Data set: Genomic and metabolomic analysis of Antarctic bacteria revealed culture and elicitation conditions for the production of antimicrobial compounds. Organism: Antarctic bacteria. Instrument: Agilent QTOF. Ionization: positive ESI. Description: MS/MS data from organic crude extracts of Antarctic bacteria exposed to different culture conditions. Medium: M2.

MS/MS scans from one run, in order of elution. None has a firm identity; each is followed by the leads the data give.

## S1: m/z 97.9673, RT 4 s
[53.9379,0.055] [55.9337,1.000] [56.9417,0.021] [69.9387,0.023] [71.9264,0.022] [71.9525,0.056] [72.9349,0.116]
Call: Likely inorganic or metal-containing ion. (p = 0.80)

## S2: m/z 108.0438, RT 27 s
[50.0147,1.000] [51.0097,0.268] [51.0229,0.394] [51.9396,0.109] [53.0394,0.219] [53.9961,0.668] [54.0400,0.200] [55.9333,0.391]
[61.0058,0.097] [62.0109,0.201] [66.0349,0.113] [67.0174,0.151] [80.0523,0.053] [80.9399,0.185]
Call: C6H6NO+; most likely C6H5NO as [M+H]+. No structure assigned. (p = 0.80).
Peak assignments: 51.0229 = C4H3+; 53.0394 = C4H5+; 53.9961 = C2NO+; 66.0349 = C4H4N+; 67.0174 = C4H3O+
Chance of each structure for C6H5NO [M+H]+: Pyridine-3-carbaldehyde, O=Cc1cccnc1 (0.17); none of these (0.83)

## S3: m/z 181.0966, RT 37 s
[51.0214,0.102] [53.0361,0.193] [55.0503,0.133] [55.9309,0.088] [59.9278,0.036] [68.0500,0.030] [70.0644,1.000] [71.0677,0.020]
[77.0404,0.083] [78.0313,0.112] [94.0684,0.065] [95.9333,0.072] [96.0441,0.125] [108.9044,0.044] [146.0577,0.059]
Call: Composition C9H13N2O2+; not identified further. A better scan would help confirm this. (p = 0.97).
Peak assignments: 51.0214 = C4H3+; 70.0644 = C4H8N+; 96.0441 = C5H6NO+

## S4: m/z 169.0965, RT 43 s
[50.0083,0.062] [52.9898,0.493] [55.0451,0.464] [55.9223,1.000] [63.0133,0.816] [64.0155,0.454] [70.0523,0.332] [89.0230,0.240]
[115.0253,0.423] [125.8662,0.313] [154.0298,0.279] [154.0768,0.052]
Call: Best ion formula, uncertain: C8H13N2O2+. A better scan would help confirm this. Some main peaks are unassigned, so the spectrum may be mixed.

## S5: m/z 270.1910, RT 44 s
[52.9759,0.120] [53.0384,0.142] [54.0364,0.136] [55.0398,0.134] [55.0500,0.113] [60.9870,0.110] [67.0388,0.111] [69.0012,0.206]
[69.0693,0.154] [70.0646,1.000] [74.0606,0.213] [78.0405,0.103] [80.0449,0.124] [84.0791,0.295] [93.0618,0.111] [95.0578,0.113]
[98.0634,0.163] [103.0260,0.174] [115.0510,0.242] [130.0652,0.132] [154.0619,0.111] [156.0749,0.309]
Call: Small ions: 84.0791 C5H10N+, 74.0606 C3H8NO+, 70.0646 C4H8N+, 69.0693 C5H9+. No confident formula. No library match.

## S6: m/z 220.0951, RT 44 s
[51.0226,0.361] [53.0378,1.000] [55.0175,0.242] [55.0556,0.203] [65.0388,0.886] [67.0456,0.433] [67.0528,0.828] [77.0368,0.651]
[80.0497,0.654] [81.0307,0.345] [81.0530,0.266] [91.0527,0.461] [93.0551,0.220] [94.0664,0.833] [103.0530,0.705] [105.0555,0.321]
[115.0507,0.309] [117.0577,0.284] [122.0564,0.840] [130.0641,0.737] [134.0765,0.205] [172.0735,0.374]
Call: Best ion formula, uncertain: C12H14NO3+. A better scan would help confirm this. (p = 0.84).
Peak assignments: 51.0226 = C4H3+; 53.0378 = C4H5+; 55.0175 = C3H3O+; 55.0556 = C4H7+; 65.0388 = C5H5+; 67.0528 = C5H7+; 77.0368 = C6H5+; 80.0497 = C5H6N+; 91.0527 = C7H7+; 93.0551 = C3H9O3+; 94.0664 = C6H8N+; 103.0530 = C8H7+; 105.0555 = C4H9O3+; 130.0641 = C9H8N+; 172.0735 = C11H10NO+

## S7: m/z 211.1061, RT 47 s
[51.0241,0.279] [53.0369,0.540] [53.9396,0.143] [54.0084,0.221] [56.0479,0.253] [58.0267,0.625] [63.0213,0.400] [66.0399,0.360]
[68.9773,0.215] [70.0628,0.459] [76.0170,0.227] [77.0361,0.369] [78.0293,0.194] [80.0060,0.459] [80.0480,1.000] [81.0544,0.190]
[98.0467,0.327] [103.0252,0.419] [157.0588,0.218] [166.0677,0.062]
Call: Best ion formula, uncertain: C10H15N2O3+. A better scan would help confirm this. (p = 0.76).
Peak assignments: 51.0241 = C4H3+; 53.0369 = C4H5+; 56.0479 = C3H6N+; 63.0213 = C5H3+; 80.0480 = C5H6N+; 157.0588 = C6H9N2O3+

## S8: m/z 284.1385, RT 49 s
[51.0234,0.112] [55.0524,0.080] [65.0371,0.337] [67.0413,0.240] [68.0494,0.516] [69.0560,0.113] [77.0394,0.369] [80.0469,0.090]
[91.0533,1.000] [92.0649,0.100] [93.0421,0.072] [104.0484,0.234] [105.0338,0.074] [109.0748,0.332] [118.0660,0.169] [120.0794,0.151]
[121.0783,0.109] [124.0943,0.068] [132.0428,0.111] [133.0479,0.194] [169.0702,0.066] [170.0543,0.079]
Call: C16H18N3O2+; most likely C16H17N3O2 as [M+H]+. No structure assigned. (p = 0.77).
Peak assignments: 51.0234 = C4H3+; 65.0371 = C5H5+; 68.0494 = C4H6N+; 77.0394 = C6H5+; 91.0533 = C7H7+; 104.0484 = C7H6N+; 105.0338 = C7H5O+; 109.0748 = C6H9N2+; 118.0660 = C8H8N+; 120.0794 = C8H10N+; 132.0428 = C8H6NO+

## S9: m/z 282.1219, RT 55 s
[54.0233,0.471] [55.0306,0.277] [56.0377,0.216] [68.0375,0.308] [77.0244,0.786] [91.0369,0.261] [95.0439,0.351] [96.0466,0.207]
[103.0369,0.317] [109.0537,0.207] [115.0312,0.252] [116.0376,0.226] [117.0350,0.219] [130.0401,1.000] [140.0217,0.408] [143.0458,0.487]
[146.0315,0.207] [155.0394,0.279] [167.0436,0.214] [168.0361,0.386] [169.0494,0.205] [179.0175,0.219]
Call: Composition C16H16N3O2+; not identified further. A better scan would help confirm this. Some main peaks are unassigned, so the spectrum may be mixed.

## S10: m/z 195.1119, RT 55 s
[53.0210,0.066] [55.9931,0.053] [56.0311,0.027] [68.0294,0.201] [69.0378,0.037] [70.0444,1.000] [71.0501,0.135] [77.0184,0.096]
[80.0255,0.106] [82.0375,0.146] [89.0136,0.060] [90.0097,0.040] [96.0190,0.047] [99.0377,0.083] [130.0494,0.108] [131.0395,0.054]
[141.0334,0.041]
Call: Composition C10H15N2O2+; not identified further. A better scan would help confirm this. Some main peaks are unassigned, so the spectrum may be mixed.

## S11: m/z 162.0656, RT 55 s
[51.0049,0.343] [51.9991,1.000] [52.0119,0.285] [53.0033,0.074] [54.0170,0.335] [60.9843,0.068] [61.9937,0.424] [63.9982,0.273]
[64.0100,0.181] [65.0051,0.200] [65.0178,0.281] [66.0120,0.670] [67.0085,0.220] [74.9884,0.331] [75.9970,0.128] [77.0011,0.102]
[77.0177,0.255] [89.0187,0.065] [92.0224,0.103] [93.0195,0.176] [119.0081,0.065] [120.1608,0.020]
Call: Best ion formula, uncertain: C8H8N3O+. A better scan would help confirm this. Some main peaks are unassigned, so the spectrum may be mixed.

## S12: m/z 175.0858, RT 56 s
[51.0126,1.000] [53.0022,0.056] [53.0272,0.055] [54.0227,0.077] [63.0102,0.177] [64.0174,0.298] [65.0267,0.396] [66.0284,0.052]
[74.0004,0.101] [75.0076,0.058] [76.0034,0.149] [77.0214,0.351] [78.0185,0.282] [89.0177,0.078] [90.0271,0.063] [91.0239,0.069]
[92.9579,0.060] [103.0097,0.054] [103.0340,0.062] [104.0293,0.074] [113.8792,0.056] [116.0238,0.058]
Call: Best ion formula, uncertain: C10H11N2O+. A better scan would help confirm this. Some main peaks are unassigned, so the spectrum may be mixed.

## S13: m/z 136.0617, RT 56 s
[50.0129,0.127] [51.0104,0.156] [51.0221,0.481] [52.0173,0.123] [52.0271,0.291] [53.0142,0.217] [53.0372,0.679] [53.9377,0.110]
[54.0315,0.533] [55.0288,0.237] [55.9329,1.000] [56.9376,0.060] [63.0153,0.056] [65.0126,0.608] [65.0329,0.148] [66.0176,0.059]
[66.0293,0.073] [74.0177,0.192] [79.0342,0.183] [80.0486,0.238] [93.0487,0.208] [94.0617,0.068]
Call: Best ion formula, uncertain: C5H6N5+. Some main peaks are unassigned, so the spectrum may be mixed.

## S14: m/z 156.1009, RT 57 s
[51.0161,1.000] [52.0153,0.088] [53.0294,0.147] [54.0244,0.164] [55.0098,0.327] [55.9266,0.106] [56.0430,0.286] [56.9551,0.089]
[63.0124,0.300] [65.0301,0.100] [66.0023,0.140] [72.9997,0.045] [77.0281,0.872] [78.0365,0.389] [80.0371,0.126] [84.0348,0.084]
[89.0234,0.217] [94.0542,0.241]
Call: Best ion formula, uncertain: C8H14NO2+. A better scan would help confirm this. Some main peaks are unassigned, so the spectrum may be mixed.

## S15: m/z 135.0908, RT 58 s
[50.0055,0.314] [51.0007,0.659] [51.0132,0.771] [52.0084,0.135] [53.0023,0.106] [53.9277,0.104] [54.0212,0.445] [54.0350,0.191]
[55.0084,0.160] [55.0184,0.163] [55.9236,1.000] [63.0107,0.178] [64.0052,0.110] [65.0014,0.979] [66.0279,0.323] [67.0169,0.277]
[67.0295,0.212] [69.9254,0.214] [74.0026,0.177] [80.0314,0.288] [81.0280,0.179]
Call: Best ion formula, uncertain: C8H11N2+. A better scan would help confirm this. Some main peaks are unassigned, so the spectrum may be mixed.

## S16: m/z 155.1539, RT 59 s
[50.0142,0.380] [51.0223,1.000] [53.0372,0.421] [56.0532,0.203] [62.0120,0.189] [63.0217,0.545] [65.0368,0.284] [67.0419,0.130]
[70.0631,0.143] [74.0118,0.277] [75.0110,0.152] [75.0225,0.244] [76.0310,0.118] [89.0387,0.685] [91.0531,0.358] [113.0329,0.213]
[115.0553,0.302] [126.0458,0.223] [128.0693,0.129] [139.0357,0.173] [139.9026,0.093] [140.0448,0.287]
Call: Best ion formula, uncertain: C9H19N2+.

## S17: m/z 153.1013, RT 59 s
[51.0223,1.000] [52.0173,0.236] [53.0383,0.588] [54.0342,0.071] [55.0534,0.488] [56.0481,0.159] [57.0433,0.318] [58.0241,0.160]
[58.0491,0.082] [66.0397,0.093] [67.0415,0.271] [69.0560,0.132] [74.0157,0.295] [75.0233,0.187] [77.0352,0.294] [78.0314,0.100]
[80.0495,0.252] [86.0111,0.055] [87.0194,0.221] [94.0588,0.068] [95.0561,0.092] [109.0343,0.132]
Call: C8H13N2O+; most likely C8H12N2O as [M+H]+. No structure assigned. (p = 0.79).
Peak assignments: 51.0223 = C4H3+; 52.0173 = C3H2N+; 53.0383 = C4H5+; 54.0342 = C3H4N+; 55.0534 = C4H7+; 56.0481 = C3H6N+; 57.0433 = C2H5N2+; 80.0495 = C5H6N+
Chance of each structure for C8H12N2O [M+H]+: 3-hydroxyquinuclidine-3-carbonitrile, N#CC1(O)CN2CCC1CC2 (0.05); CCc1nc(CO)cnc1C (in silico) (0.04); CC1=NN2C(=O)CCC2CC1 (0.03); none of these (0.88)

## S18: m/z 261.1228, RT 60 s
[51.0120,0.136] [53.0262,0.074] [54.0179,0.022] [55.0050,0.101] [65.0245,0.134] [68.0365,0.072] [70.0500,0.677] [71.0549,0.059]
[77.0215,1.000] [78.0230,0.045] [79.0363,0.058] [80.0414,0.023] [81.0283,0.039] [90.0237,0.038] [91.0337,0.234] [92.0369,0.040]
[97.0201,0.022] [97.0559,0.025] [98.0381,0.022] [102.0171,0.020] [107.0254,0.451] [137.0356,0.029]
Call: Best ion formula, uncertain: C14H17N2O3+. A better scan would help confirm this.

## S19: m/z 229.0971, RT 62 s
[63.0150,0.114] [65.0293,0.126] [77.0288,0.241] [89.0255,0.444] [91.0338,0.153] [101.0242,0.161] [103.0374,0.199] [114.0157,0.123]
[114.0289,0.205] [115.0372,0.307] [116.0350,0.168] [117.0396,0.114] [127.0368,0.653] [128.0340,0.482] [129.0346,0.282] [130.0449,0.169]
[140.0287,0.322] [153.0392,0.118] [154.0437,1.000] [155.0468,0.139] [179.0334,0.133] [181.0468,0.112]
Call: No confident formula. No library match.

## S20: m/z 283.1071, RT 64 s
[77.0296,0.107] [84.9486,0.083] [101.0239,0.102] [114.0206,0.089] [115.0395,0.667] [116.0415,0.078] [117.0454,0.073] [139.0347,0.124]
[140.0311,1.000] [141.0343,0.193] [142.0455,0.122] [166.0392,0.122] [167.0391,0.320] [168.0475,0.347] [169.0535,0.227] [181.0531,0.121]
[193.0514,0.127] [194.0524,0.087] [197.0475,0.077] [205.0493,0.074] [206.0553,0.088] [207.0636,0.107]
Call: Composition C16H15N2O3+; not identified further. A better scan would help confirm this. Some main peaks are unassigned, so the spectrum may be mixed.

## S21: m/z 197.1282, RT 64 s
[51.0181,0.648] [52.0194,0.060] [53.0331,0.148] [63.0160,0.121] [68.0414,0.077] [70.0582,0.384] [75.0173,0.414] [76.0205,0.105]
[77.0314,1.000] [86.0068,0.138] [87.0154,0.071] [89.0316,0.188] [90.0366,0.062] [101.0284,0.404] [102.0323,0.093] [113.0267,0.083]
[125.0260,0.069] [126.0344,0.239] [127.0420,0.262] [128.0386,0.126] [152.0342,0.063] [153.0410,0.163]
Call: Best ion formula, uncertain: C10H17N2O2+. A better scan would help confirm this. Some main peaks are unassigned, so the spectrum may be mixed.

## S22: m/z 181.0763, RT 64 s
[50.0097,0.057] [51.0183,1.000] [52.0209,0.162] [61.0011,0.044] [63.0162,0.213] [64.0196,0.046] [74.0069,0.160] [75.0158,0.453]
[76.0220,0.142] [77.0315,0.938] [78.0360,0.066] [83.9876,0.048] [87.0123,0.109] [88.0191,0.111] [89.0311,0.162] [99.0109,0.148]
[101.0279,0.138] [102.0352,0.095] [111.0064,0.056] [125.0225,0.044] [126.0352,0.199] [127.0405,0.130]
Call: Composition C12H9N2+; not identified further. A better scan would help confirm this. Some main peaks are unassigned, so the spectrum may be mixed.
